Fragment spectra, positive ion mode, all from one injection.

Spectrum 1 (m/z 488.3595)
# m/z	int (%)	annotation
89.0559	12
93.0701	2
121.0605	13
133.0845	10
147.0806	4	C10H11O+
165.0892	11
177.1115	4
209.1131	4
233.1904	15
234.1929	3
277.2156	14
321.2445	3
359.2060	19	C18H31O7+ (piece *c1ccc(OCCOCCOCCOCCOCCOCCO)cc1)
360.2121	3
471.3327	80	C26H47O7+ loss of NH3
472.3356	10
473.3440	3
488.3589	100	C26H50NO7+ precursor
Assignment: [M+NH4]+ of C26H46O7, probably CC(C)(C)CC(C)(C)c1ccc(OCCOCCOCCOCCOCCOCCO)cc1. Class: Benzene and substituted derivatives. RT 13.6 min.
Ranked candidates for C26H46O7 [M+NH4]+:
CC(C)(C)CC(C)(C)c1ccc(OCCOCCOCCOCCOCCOCCO)cc1: 77%
something else: 23%

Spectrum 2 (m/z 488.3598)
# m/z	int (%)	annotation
89.0560	25
121.0618	18
133.0832	23
147.0799	3
149.0937	3
165.0887	13
177.1123	5
233.1895	22
234.1931	4
277.2163	21
278.2189	3
321.2473	3
359.2069	33	C18H31O7+ (piece *c1ccc(OCCOCCOCCOCCOCCOCCO)cc1)
471.2678	3
471.3329	88	C26H47O7+ loss of NH3
472.3384	18
473.3384	3
488.3590	100	C26H50NO7+ precursor
Assignment: [M+NH4]+ of C26H46O7, probably CC(C)(C)CC(C)(C)c1ccc(OCCOCCOCCOCCOCCOCCO)cc1. Class: Benzene and substituted derivatives. A better scan would help confirm this. RT 13.7 min.
Ranked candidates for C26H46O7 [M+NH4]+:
CC(C)(C)CC(C)(C)c1ccc(OCCOCCOCCOCCOCCOCCO)cc1: 73%
something else: 27%

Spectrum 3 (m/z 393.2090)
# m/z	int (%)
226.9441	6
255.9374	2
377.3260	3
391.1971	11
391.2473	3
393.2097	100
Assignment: The ion is C16H34NaO9+. Another ion of the same compound would help confirm this. RT 13.7 min.

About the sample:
Source: Citrus sinensis
Acquired on: maXis 4G
Extract: ethanol (100%)
Material: leaf
Study: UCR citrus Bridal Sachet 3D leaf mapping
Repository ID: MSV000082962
